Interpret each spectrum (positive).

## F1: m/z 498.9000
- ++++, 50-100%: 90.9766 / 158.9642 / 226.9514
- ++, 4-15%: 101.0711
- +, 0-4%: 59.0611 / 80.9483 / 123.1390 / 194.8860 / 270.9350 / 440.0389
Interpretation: Probably not a sample metabolite as such: salt cluster ion, C7H3O10F6Na6+. Retention time: 450 s.

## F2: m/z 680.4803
- ++++, 50-100%: 439.2040 [C26H32O4P+] / 495.2652 [C30H40O4P+ (C12H27N lost)]
- +++, 15-50%: 383.1410 [C22H24O4P+] / 551.3278 [C34H48O4P+ (C8H19N lost)] / 607.3901 [C38H56O4P+ (C4H11N lost)] / 663.4527 [C42H64O4P+ (NH3 lost)]
- ++, 4-15%: 57.0705 [C4H9+] / 327.0779 [C18H16O4P+] / 440.2090 / 496.2710
Interpretation: Likely Tris(2,4-di-tert-butylphenyl)phosphate, CC(C)(C)c1ccc(OP(=O)(Oc2ccc(C(C)(C)C)cc2C(C)(C)C)Oc2ccc(C(C)(C)C)cc2C(C)(C)C)c(C(C)(C)C)c1 (C42H63O4P, [M+NH4]+). Likely class: Organic phosphoric acids and derivatives. Retention time: 453 s.
Chance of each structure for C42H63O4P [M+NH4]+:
Tris(2,4-di-tert-butylphenyl)phosphate, CC(C)(C)c1ccc(OP(=O)(Oc2ccc(C(C)(C)C)cc2C(C)(C)C)Oc2ccc(C(C)(C)C)cc2C(C)(C)C)c(C(C)(C)C)c1 0.85
other 0.15

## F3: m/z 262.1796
- ++++, 50-100%: 262.1797 [C16H24NO2+ precursor]
- +++, 15-50%: 58.0656 [C3H8N+]
- ++, 4-15%: 57.0703 [C4H9+] / 59.0609 / 80.9479 / 189.0908 [C12H13O2+ (C4H11N lost)]
- +, 0-4%: 113.8984 / 219.9288 / 220.1070 / 245.1530 [C16H21O2+ (NH3 lost)]
Interpretation: Composition C16H24NO2+; not identified further. This scan alone may not settle the call. Retention time: 449 s.

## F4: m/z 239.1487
- ++++, 50-100%: 73.0286 [C3H5O2+ (C7H18O4 lost)] / 89.0598 [C4H9O2+ (C6H14O4 lost)]
- +++, 15-50%: 133.0860 / 195.1235 [C8H19O5+ (C2H4O lost)]
- ++, 4-15%: 62.9822 / 87.0440 [C4H7O2+ (C6H16O4 lost)] / 239.1520
- +, 0-4%: 107.0702 / 177.1127 / 223.1187
Interpretation: Likely pentaethylene glycol, OCCOCCOCCOCCOCCO (C10H22O6, [M+H]+). Likely class: Organooxygen compounds. Retention time: 453 s.
Chance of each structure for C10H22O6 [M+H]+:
pentaethylene glycol, OCCOCCOCCOCCOCCO 0.88
other 0.12

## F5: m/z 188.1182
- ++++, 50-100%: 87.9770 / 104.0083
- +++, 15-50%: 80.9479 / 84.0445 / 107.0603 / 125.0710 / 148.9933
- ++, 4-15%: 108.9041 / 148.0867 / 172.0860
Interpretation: Best ion formula, uncertain: C11H14N3+. This ion alone may not settle the call. Much of the strong signal is not assigned to this ion. Retention time: 456 s.

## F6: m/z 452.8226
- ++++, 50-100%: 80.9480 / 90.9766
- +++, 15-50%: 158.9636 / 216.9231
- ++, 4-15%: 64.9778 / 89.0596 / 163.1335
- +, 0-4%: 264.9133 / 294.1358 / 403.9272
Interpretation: Reads as inorganic or metal-containing ion. Retention time: 450 s.

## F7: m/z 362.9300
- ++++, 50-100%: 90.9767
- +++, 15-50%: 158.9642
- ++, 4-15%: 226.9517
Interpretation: Probably not a sample metabolite as such: salt cluster ion, C2H9O10SNa6+. Retention time: 457 s.

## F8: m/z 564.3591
- ++++, 50-100%: 89.0598 [C4H9O2+] / 133.0861
- +++, 15-50%: 90.9768
- ++, 4-15%: 64.9778 / 80.9482 / 177.1124 [C8H17O4+] / 271.7367 / 310.3100 [C20H40NO+] / 357.1251 / 454.1693
Interpretation: Likely dodecaethylene glycol, OCCOCCOCCOCCOCCOCCOCCOCCOCCOCCOCCOCCO or a close isomer (C24H50O13, [M+NH4]+). Retention time: 452 s.
Chance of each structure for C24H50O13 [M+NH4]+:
dodecaethylene glycol, OCCOCCOCCOCCOCCOCCOCCOCCOCCOCCOCCOCCO 0.38
other 0.62

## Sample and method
Source given for the study: environmental samples
Instrument: Q Exactive
Preparation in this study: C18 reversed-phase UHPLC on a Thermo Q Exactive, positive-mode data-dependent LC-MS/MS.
Method: C18 reversed-phase UHPLC, Q Exactive, positive mode
Dataset: EMP 500 Metabolomics
